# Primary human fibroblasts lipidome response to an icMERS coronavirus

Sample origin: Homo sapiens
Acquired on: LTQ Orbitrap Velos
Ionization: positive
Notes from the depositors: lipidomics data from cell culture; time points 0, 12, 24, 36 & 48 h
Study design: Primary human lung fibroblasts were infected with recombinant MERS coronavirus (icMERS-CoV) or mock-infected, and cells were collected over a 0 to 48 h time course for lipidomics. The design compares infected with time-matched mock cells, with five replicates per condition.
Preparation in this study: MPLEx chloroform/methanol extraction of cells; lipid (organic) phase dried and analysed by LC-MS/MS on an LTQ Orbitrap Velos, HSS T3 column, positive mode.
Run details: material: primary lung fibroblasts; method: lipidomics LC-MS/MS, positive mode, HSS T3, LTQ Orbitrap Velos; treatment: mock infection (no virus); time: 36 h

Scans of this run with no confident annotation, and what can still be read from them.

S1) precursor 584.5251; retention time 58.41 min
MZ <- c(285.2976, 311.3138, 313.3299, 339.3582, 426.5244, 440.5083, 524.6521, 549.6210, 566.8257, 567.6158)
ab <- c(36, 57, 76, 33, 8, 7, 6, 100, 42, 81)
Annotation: Tentative composition C35H70NO5+. Some main peaks are unassigned, so the spectrum may be mixed.

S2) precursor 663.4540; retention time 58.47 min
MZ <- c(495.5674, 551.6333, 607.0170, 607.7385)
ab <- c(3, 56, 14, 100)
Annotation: Ion formula C42H64O4P+; adduct and structure open. A better scan would help confirm this. Some main peaks are unassigned, so the spectrum may be mixed.

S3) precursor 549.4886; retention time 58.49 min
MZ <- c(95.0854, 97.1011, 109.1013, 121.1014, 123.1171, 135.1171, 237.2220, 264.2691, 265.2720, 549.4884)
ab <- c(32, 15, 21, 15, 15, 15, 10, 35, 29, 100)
ion <- c("C7H11+", "C7H13+", "C8H13+", "C9H13+", "C9H15+", "C10H15+", "C16H29O+", NA, NA, "C35H65O4+ precursor")
Annotation: Ion formula C35H65O4+; adduct and structure open. A better scan would help confirm this. Confidence 0.91.

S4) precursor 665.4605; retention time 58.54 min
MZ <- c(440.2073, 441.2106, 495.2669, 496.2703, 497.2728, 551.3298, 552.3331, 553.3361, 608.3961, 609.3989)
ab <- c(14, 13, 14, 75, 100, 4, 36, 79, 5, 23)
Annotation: Tentative composition C42H64O4P+. What was isolated is the M+2 isotope of that ion.

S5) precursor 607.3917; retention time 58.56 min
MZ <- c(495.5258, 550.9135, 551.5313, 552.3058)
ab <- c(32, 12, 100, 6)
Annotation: Tentative composition C38H56O4P+. A better scan would help confirm this. Some main peaks are unassigned, so the spectrum may be mixed.

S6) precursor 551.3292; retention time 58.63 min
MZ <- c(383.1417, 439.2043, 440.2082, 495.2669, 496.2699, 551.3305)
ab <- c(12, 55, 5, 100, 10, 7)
ion <- c("C22H24O4P+ (C12H24 lost)", "C26H32O4P+ (C8H16 lost)", NA, "C30H40O4P+ (C4H8 lost)", NA, "C34H48O4P+ precursor")
Annotation: C34H48O4P+; most likely C34H47O4P as [M+H]+. No structure assigned. Confidence 0.75.
Chance of each structure for C34H47O4P [M+H]+: bis(2,4-ditert-butylphenyl) phenyl phosphate, CC(C)(C)c1ccc(OP(=O)(Oc2ccccc2)Oc2ccc(C(C)(C)C)cc2C(C)(C)C)c(C(C)(C)C)c1 0.19; CC(C)(C)c1ccc(OP(=O)(Oc2ccc(C(C)(C)C)cc2)Oc2ccc(C(C)(C)C)cc2C(C)(C)C)cc1 (in silico) 0.03; none of these 0.78

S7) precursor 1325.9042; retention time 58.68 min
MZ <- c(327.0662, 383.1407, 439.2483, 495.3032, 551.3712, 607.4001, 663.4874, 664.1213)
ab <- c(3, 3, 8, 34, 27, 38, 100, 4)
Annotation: Ion formula C84H127O8P2+; adduct and structure open. Another ion of the same compound would help confirm this. Some main peaks are unassigned, so the spectrum may be mixed.

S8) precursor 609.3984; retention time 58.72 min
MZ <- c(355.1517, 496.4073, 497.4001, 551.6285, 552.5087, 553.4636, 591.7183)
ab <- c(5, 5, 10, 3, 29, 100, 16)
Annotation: Tentative composition C38H56O4P+. What was isolated is the M+2 isotope of that ion.

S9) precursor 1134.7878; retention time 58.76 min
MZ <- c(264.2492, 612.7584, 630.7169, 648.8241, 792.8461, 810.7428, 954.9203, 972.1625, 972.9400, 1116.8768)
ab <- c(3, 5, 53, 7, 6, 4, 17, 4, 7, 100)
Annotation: Tentative composition C60H112NO18+. A better scan would help confirm this. Some main peaks are unassigned, so the spectrum may be mixed.

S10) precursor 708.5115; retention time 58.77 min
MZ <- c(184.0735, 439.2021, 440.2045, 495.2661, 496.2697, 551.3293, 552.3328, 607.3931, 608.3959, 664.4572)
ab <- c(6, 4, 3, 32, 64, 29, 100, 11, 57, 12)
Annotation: Candidate ion formulas, none certain: C37H76NO7P2+ (score 0.11, explains 73%). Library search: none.

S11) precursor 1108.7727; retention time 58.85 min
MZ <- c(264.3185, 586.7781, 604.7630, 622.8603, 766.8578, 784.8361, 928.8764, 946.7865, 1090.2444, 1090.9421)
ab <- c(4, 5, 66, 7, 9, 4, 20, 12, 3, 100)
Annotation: Tentative composition C58H110NO18+. A better scan would help confirm this. Some main peaks are unassigned, so the spectrum may be mixed.

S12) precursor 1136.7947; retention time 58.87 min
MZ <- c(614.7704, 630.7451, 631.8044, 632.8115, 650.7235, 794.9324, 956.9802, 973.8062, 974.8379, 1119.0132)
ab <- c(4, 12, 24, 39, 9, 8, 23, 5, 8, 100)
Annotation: Tentative composition C60H112NO18+. What was isolated is the M+2 isotope of that ion.

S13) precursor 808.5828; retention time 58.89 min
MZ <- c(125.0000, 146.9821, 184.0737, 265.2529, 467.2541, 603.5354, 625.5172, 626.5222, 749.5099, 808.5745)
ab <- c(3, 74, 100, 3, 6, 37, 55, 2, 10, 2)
ion <- c(NA, "C2H5NaO4P+", NA, NA, "C23H41NaO6P+", NA, NA, NA, "C41H75NaO8P+ (C3H9N lost)", "C44H84NNaO8P+ precursor")
Annotation: Tentative composition C44H84NNaO8P+. A better scan would help confirm this. Confidence 0.74.

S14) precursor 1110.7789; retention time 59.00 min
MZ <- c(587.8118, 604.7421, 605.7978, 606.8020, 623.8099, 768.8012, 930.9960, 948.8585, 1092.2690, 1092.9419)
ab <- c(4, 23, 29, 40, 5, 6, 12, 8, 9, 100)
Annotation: Tentative composition C58H110NO18+. What was isolated is the M+2 isotope of that ion.

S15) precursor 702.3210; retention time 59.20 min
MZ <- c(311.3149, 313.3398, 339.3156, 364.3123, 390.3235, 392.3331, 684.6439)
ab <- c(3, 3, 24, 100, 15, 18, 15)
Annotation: Candidate ion formulas, none certain: C31H54NNaO13P+ (score 0.51, explains 66%). The first would be C31H54NO13P as [M+Na]+. Assuming C31H54NNaO13P+: fragments: 392.3331 C28H42N+, 390.3235 C21H44NO5+. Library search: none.

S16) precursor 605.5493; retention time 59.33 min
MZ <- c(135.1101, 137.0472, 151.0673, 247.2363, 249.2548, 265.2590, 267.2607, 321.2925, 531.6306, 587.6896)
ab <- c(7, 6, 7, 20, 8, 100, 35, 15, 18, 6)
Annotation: Ion formula C39H73O4+; adduct and structure open. A better scan would help confirm this. Some main peaks are unassigned, so the spectrum may be mixed.

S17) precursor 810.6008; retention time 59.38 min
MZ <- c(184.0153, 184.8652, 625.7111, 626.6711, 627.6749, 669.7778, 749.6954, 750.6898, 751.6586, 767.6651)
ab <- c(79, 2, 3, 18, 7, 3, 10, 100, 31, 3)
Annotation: Tentative composition C46H85NO8P+. A better scan would help confirm this. Some main peaks are unassigned, so the spectrum may be mixed.

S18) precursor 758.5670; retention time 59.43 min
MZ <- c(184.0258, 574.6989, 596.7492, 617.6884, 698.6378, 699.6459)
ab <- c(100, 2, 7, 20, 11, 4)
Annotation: Tentative composition C42H81NO8P+. A better scan would help confirm this.

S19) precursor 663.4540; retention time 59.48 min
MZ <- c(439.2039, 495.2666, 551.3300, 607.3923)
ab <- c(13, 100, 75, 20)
ion <- c("C26H32O4P+", "C30H40O4P+ (C12H24 lost)", "C34H48O4P+ (C8H16 lost)", "C38H56O4P+ (C4H8 lost)")
Annotation: [M+H]+ of C42H63O4P, probably Tris(2,4-di-tert-butylphenyl)phosphate, CC(C)(C)c1ccc(OP(=O)(Oc2ccc(C(C)(C)C)cc2C(C)(C)C)Oc2ccc(C(C)(C)C)cc2C(C)(C)C)c(C(C)(C)C)c1. Likely class: Organic phosphoric acids and derivatives. Confidence 0.80.
Chance of each structure for C42H63O4P [M+H]+: Tris(2,4-di-tert-butylphenyl)phosphate, CC(C)(C)c1ccc(OP(=O)(Oc2ccc(C(C)(C)C)cc2C(C)(C)C)Oc2ccc(C(C)(C)C)cc2C(C)(C)C)c(C(C)(C)C)c1 0.80; tris(3,5-ditert-butylphenyl) phosphate, CC(C)(C)c1cc(OP(=O)(Oc2cc(C(C)(C)C)cc(C(C)(C)C)c2)Oc2cc(C(C)(C)C)cc(C(C)(C)C)c2)cc(C(C)(C)C)c1 0.04; none of these 0.16

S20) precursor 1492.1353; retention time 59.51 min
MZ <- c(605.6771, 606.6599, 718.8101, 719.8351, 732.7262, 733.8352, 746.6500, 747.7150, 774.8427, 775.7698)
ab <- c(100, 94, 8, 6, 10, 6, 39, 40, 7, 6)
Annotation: Tentative composition C82H161N2O16P2+. Another ion of the same compound would help confirm this. Some main peaks are unassigned, so the spectrum may be mixed.

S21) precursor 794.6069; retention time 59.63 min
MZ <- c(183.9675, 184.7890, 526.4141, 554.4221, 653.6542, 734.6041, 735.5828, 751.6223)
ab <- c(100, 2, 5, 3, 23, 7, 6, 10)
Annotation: Tentative composition C46H85NO7P+. A better scan would help confirm this. Some main peaks are unassigned, so the spectrum may be mixed.

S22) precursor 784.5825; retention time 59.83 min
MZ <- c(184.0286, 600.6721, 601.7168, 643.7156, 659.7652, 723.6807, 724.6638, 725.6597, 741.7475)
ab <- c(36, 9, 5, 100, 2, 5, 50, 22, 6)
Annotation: Tentative composition C44H83NO8P+. A better scan would help confirm this. Some main peaks are unassigned, so the spectrum may be mixed.

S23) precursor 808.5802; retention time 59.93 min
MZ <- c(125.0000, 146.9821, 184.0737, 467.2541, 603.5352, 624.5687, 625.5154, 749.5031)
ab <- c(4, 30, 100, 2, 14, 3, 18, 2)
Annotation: No confident formula. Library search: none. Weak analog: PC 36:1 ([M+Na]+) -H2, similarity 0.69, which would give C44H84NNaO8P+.

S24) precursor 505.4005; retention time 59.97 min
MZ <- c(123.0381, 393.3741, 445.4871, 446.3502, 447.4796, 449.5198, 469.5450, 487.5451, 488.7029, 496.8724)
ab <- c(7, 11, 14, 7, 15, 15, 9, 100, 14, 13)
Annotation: Tentative composition C30H53N2O4+. A better scan would help confirm this. Some main peaks are unassigned, so the spectrum may be mixed.

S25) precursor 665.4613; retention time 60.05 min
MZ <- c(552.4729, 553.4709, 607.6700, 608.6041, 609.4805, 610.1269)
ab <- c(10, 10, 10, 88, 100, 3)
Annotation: Tentative composition C42H64O4P+. What was isolated is the M+2 isotope of that ion.

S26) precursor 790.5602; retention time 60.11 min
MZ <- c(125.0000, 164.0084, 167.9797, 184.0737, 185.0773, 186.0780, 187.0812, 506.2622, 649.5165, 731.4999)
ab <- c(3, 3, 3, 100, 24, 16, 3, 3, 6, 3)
ion <- c(NA, NA, NA, "C5H15NO4P+", NA, NA, NA, NA, "C36H74O7P+ (C6H7NO3 lost)", NA)
Annotation: Tentatively the lipid PS 36:1 (C42H80NO10P, [M+H]+). This spectrum alone may not be enough to confirm it. Confidence 0.58.

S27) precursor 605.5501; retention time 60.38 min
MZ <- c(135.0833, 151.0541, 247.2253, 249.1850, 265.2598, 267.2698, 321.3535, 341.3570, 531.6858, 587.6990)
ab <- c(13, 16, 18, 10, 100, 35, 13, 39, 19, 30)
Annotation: Tentative composition C39H73O4+. Some main peaks are unassigned, so the spectrum may be mixed.

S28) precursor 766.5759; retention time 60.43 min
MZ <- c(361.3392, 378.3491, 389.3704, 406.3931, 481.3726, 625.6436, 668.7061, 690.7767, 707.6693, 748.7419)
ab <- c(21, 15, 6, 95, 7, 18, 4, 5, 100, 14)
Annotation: Tentative composition C44H81NO7P+. Some main peaks are unassigned, so the spectrum may be mixed.

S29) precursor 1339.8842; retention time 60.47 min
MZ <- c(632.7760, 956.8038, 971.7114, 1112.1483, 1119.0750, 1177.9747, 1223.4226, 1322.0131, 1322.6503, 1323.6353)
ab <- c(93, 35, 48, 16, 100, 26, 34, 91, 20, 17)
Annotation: Tentative composition C68H127N2O23+. Another ion of the same compound would help confirm this. Some main peaks are unassigned, so the spectrum may be mixed.

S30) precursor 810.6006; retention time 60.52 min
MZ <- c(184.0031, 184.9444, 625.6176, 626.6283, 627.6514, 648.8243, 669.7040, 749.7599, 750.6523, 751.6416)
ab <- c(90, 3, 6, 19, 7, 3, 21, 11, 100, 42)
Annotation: Tentative composition C46H85NO8P+. Some main peaks are unassigned, so the spectrum may be mixed.

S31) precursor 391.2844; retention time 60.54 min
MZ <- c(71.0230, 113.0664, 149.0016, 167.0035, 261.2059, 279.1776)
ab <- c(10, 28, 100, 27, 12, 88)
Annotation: Tentative composition C24H39O4+. A better scan would help confirm this. Some main peaks are unassigned, so the spectrum may be mixed.

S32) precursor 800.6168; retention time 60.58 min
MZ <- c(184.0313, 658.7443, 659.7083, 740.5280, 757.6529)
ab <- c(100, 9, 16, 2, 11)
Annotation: Tentative composition C45H87NO8P+. A better scan would help confirm this. Confidence 0.72.

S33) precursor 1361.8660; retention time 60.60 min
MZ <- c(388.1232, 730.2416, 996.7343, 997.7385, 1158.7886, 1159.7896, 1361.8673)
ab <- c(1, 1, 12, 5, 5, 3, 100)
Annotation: C68H126N2NaO23+; most likely C68H126N2O23 as [M+Na]+. No structure assigned. Confidence 0.85.
Chance of each structure for C68H126N2O23 [M+Na]+: Gb4Cer d18:1/24:0, CCCCCCCCCCCCCC=CC(O)C(COC1OC(CO)C(OC2OC(CO)C(OC3OC(CO)C(O)C(OC4OC(CO)C(O)C(O)C4NC(C)=O)C3O)C(O)C2O)C(O)C1O)NC(=O)CCCCCCCCCCCCCCCCCCCCCCC 0.12; none of these 0.88

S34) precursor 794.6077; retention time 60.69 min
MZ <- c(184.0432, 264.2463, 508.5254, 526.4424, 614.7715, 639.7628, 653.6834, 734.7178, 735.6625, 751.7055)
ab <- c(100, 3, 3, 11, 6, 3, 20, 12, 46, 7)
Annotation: Tentative composition C46H85NO7P+. A better scan would help confirm this. Confidence 0.76.
